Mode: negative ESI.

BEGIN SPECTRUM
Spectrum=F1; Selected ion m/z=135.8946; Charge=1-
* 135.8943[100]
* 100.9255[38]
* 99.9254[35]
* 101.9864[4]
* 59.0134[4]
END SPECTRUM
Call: Reads as inorganic or metal-containing ion. A better scan would help confirm this. RT 1.7 min. CE 35.

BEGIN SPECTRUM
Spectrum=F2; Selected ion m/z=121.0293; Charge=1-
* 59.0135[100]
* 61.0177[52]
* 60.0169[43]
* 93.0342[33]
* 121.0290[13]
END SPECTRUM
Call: Ion C7H5O2-, likely [M-H]- of C7H6O2; structure open. RT 1.7 min. CE 35.

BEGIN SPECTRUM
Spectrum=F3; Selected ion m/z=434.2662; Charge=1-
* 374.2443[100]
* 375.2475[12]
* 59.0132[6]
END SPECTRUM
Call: Ion C23H36N3O5-, likely [M+CH3COO]- of C21H33N3O3; structure open. RT 1.7 min. CE 35.
Chance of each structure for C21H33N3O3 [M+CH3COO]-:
- CC(C)(C)C(=O)Nc1cc(NC(=O)C(C)(C)C)cc(NC(=O)C(C)(C)C)c1 (31%)
- N-[3,5-bis(3-methylbutanoylamino)phenyl]-3-methylbutanamide, CC(C)CC(=O)Nc1cc(NC(=O)CC(C)C)cc(NC(=O)CC(C)C)c1 (4%)
- other (65%)
Annotated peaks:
- 59.0132 C2H3O2-
- 374.2443 C21H32N3O3- loss of C2H4O2

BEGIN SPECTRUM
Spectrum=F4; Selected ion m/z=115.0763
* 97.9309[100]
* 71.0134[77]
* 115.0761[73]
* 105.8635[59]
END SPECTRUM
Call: Best ion formula, uncertain: C6H11O2-. A better scan would help confirm this. Much of the strong signal is not assigned to this ion. RT 1.7 min. CE 35.

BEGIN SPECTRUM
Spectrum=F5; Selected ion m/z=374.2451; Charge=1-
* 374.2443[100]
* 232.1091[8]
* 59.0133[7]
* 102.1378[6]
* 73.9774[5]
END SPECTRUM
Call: Ion C21H32N3O3-, likely [M-H]- of C21H33N3O3; structure open. Likely class: Benzene and substituted derivatives. Another ion of the same compound would help confirm this. RT 1.7 min. CE 35.
Annotated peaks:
- 59.0133 C2H3O2-
- 232.1091 C12H14N3O2- loss of C9H18O
- 374.2443 C21H32N3O3- precursor

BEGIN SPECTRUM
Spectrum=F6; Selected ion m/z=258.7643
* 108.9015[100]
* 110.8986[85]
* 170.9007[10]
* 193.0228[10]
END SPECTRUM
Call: Reads as inorganic or metal-containing ion. RT 1.7 min. CE 35.

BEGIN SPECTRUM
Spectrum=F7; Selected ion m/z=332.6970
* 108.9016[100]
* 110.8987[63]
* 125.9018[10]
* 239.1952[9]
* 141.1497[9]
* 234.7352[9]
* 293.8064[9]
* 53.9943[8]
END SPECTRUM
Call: Reads as inorganic or metal-containing ion. RT 1.7 min. CE 35.

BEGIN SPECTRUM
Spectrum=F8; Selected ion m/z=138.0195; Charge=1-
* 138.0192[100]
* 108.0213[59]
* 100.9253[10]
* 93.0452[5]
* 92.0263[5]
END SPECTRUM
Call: [M-H]- of C6H5NO3; best candidate, uncertain: 4-Nitrophenol, O=[N+]([O-])c1ccc(O)cc1. RT 1.7 min. CE 35.

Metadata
Sample origin: Vibrio cholerae
Acquired on: Thermo Fusion Orbitrap
Sample: material: bacterial cells; genotype: wild type; strain: N16961 background; method: hilic neg; sample source: Bacterial origin
Project: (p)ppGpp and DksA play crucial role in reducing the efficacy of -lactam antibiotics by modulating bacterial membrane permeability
